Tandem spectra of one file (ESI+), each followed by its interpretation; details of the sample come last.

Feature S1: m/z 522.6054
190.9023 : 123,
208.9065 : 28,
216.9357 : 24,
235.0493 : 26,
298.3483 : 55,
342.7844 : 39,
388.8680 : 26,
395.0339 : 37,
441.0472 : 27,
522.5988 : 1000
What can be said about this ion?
Unknown. RT 8.8 min.

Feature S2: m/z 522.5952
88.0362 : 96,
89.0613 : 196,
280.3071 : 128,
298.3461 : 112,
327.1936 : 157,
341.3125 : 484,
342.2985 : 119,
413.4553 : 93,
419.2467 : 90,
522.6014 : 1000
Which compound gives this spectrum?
Ion formula probably C36H76N+. A better scan would help confirm this. RT 6.7 min.

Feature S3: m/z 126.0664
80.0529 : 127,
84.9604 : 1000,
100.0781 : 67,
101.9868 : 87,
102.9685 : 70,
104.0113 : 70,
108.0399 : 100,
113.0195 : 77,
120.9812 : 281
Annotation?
C5H8N3O+; most likely C5H7N3O as [M+H]+. No structure assigned. Some main peaks are unassigned, so the spectrum may be mixed. RT 5.2 min.

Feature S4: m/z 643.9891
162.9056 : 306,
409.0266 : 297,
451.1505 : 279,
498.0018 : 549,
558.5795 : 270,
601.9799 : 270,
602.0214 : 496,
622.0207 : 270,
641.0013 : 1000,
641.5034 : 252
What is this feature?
Losses from the precursor: C2H2O to 601.9799. RT 4.2 min.

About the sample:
Instrument: impact
Run type: blank
Method: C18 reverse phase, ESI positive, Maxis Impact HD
Study: Malawi Legume Study
Repository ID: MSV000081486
